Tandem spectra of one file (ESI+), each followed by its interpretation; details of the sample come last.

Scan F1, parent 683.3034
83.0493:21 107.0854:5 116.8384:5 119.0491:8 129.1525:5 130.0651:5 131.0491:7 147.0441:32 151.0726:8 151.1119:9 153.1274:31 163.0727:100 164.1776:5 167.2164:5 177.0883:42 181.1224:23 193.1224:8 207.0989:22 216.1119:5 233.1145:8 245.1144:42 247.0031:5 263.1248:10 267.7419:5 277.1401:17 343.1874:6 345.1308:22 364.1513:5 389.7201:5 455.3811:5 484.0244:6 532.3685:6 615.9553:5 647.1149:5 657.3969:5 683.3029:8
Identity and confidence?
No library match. Candidate ion formulas, none certain: C35H48NaO12+, score 0.24. Low-mass fragments fit 153.1274 C10H17O+, 151.1119 C10H15O+, 107.0854 C8H11+, 83.0493 C5H7O+. Eluted at 8.7 min.

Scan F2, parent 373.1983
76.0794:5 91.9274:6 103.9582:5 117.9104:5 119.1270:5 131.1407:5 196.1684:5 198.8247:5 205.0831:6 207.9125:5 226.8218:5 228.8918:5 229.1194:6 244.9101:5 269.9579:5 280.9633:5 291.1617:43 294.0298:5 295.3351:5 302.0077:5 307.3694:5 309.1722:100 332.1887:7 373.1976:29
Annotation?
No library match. No confident formula. Eluted at 8.9 min.

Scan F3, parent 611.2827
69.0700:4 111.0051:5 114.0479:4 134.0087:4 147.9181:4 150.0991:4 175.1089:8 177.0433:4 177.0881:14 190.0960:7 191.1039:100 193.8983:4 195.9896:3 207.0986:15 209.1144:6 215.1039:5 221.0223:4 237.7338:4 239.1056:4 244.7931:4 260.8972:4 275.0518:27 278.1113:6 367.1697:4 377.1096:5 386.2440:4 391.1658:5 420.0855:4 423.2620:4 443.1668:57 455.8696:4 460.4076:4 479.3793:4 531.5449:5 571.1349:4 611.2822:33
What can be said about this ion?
Best ion formula, uncertain: C32H44NaO10+. Eluted at 9.0 min.
Peak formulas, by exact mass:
- 111.0051 C3H4NaO3+
- 175.1089 C10H16NaO+
- 177.0881 C9H14NaO2+
- 191.1039 C10H16NaO2+
- 207.0986 C10H16NaO3+
- 209.1144 C10H18NaO3+
- 215.1039 C12H16NaO2+
- 275.0518 C12H12NaO6+
- 443.1668 C22H28NaO8+
- 611.2822 C32H44NaO10+ precursor

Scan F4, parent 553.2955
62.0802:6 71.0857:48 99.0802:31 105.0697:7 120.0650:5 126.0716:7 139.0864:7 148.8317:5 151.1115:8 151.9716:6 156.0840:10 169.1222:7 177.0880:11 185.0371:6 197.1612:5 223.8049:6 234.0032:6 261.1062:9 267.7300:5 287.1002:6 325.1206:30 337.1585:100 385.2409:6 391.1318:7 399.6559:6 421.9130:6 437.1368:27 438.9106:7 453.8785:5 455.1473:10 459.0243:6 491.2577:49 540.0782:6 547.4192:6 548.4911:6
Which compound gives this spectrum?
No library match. No confident formula. Low-mass fragments fit 120.0650 C4H10NO3+, 105.0697 C8H9+, 71.0857 C5H11+. Eluted at 9.0 min.

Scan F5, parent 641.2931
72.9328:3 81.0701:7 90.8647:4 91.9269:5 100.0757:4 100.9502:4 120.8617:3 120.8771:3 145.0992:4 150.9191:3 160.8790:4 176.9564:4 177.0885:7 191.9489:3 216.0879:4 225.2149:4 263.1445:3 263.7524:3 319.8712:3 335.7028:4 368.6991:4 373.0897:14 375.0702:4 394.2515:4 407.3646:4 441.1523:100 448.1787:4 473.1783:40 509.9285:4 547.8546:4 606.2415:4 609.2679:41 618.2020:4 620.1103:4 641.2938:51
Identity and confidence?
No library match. No confident formula. Precursor loses CH4O to 609.2679. Low-mass fragments fit 81.0701 C6H9+. Eluted at 9.1 min.

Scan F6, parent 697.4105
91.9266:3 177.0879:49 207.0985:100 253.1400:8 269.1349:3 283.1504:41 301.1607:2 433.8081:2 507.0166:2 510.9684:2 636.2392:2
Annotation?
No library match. Candidate ion formulas, none certain: C32H61N2O14+, score 0.10. Eluted at 9.8 min.

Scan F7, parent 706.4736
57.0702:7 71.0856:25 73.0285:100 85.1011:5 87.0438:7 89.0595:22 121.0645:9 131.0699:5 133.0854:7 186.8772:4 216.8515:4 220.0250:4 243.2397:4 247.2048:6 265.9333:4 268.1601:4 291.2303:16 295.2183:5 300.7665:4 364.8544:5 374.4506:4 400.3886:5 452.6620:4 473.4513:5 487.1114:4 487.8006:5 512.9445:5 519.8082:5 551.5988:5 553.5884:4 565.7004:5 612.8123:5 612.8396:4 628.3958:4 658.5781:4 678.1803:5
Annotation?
Best ion formula, uncertain: C36H68NO12+. Eluted at 9.9 min.
Peak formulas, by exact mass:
- 57.0702 C4H9+
- 71.0856 C5H11+
- 73.0285 C3H5O2+
- 85.1011 C6H13+
- 87.0438 C4H7O2+
- 89.0595 C4H9O2+
- 121.0645 C8H9O+
- 131.0699 C6H11O3+
- 133.0854 C6H13O3+
- 220.0250 C10H6NO5+
- 247.2048 C17H27O+

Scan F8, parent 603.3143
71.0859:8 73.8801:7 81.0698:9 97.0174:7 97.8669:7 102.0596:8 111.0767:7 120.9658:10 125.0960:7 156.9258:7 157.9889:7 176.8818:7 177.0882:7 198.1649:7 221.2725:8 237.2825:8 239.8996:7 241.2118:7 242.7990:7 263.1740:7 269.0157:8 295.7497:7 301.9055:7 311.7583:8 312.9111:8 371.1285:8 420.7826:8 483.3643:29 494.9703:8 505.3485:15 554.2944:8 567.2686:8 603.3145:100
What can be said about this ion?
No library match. No confident formula. Low-mass fragments fit 81.0698 C6H9+, 71.0859 C5H11+. Eluted at 10.1 min.

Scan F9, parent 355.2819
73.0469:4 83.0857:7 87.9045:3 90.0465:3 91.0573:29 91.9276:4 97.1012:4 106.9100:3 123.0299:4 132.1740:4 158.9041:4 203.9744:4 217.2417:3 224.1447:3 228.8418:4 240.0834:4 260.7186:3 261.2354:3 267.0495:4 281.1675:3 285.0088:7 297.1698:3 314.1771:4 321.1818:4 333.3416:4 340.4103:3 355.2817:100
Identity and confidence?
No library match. No confident formula. Low-mass fragments fit 97.1012 C7H13+, 83.0857 C6H11+. Eluted at 10.2 min.

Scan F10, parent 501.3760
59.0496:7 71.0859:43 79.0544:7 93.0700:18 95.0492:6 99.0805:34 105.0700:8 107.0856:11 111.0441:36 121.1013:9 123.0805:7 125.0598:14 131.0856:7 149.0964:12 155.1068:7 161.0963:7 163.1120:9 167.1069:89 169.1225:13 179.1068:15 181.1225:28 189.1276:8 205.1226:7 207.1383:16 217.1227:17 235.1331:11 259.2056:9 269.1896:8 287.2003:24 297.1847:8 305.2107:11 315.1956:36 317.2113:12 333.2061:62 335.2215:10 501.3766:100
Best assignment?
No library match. No confident formula. Low-mass fragments fit 169.1225 C10H17O2+, 163.1120 C11H15O+, 155.1068 C9H15O2+, 149.0964 C10H13O+, 131.0856 C10H11+, 125.0598 C7H9O2+, 123.0805 C8H11O+, 121.1013 C9H13+, 111.0441 C6H7O2+, 107.0856 C8H11+, 105.0700 C8H9+, 99.0805 C6H11O+, 95.0492 C6H7O+, 93.0700 C7H9+, 79.0544 C6H7+, 71.0859 C5H11+, 59.0496 C3H7O+. Eluted at 10.3 min.

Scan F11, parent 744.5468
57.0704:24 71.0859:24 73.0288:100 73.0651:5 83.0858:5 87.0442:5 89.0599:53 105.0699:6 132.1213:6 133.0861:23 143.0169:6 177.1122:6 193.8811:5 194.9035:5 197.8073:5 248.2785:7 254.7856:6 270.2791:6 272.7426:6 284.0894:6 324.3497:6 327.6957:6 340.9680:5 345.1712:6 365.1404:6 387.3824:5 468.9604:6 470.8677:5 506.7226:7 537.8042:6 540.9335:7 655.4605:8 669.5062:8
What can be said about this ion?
Ion C37H78NO13+, likely [M+NH4]+ of C37H74O13; structure open. Eluted at 10.4 min.
Peak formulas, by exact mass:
- 57.0704 C4H9+
- 71.0859 C5H11+
- 73.0288 C3H5O2+
- 73.0651 C4H9O+
- 83.0858 C6H11+
- 87.0442 C4H7O2+
- 89.0599 C4H9O2+
- 105.0699 C8H9+
- 133.0861 C6H13O3+
- 177.1122 C8H17O4+
- 270.2791 C17H36NO+
- 345.1712 C20H25O5+
- 387.3824 C24H51O3+
- 655.4605 C33H67O12+ (C4H11NO lost)

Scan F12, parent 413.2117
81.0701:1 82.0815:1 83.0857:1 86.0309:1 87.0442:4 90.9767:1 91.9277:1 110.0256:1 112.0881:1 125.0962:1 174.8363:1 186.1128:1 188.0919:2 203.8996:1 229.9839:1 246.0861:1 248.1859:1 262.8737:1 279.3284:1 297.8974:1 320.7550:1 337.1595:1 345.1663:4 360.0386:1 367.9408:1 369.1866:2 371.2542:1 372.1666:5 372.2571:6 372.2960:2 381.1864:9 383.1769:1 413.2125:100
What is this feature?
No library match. No confident formula. Precursor loses CH4O to 381.1864. Low-mass fragments fit 125.0962 C8H13O+, 87.0442 C4H7O2+, 83.0857 C6H11+, 81.0701 C6H9+. Eluted at 10.4 min.

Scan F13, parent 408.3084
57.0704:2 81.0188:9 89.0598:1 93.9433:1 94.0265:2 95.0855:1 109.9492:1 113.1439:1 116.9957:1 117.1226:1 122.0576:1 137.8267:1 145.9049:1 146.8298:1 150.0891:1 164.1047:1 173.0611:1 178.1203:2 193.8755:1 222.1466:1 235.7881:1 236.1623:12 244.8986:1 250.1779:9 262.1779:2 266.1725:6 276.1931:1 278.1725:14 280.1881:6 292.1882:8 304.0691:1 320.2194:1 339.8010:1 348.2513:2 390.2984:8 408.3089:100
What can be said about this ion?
Ion C22H43NNaO4+, likely [M+Na]+ of C22H43NO4; structure open. Eluted at 10.5 min.
Peak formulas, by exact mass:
- 57.0704 C4H9+
- 81.0188 CH5O4+
- 94.0265 C3H5NNaO+
- 95.0855 C7H11+
- 122.0576 C5H9NNaO+
- 150.0891 C7H13NNaO+
- 164.1047 C8H15NNaO+
- 178.1203 C9H17NNaO+
- 222.1466 C11H21NNaO2+
- 236.1623 C12H23NNaO2+
- 250.1779 C13H25NNaO2+
- 262.1779 C14H25NNaO2+
- 266.1725 C13H25NNaO3+
- 276.1931 C15H27NNaO2+
- 278.1725 C14H25NNaO3+
- 280.1881 C14H27NNaO3+
- 292.1882 C15H27NNaO3+
- 320.2194 C17H31NNaO3+ (C5H12O lost)
- 348.2513 C19H35NNaO3+ (C3H8O lost)
- 390.2984 C22H41NNaO3+ (H2O lost)
- 408.3089 C22H43NNaO4+ precursor

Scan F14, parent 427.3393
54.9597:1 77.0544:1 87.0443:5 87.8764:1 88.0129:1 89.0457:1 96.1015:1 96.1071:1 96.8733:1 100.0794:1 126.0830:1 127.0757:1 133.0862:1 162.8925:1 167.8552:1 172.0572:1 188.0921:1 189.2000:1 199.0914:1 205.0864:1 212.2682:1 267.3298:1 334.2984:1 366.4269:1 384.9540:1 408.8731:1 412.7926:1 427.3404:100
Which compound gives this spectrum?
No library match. No confident formula. Low-mass fragments fit 133.0862 C6H13O3+, 127.0757 C7H11O2+, 87.0443 C4H7O2+. Often a marker: 133.0862 (polyethylene glycol unit); isomers are possible. Eluted at 10.5 min.

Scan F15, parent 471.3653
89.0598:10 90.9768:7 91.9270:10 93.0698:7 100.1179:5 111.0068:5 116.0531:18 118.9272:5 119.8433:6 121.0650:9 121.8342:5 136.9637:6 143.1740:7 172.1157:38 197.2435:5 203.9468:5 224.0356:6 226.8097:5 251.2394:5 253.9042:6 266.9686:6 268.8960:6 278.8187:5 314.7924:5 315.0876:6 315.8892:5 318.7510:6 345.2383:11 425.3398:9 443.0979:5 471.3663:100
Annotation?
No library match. No confident formula. Low-mass fragments fit 121.0650 C8H9O+, 93.0698 C7H9+, 89.0598 C4H9O2+. Often a marker: 89.0598 (polyethylene glycol unit); isomers are possible. Eluted at 10.6 min.

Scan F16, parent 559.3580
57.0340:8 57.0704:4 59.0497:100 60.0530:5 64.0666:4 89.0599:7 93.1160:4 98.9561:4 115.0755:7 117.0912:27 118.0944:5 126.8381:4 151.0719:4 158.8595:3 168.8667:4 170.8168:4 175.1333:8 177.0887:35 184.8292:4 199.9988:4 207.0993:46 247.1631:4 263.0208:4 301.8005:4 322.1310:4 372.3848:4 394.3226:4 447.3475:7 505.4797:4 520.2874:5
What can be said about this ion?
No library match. No confident formula. Low-mass fragments fit 117.0912 C6H13O2+, 115.0755 C6H11O2+, 89.0599 C4H9O2+, 59.0497 C3H7O+, 57.0340 C3H5O+. Eluted at 10.6 min.

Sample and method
Species: Methylobacter tundripaludum
Acquired on: Q-Exactive
Study design: Non-targeted MS/MS screening of natural products from the methanotroph Methylobacter tundripaludum. Wild type, a knockout mutant and 15N-labelled cultures were analysed, along with chromatographic fractions for structure elucidation.
Preparation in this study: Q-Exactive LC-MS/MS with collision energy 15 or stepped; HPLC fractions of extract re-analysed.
This injection: genotype: wild type
Dataset: Methylobacter Natural Product Discovery
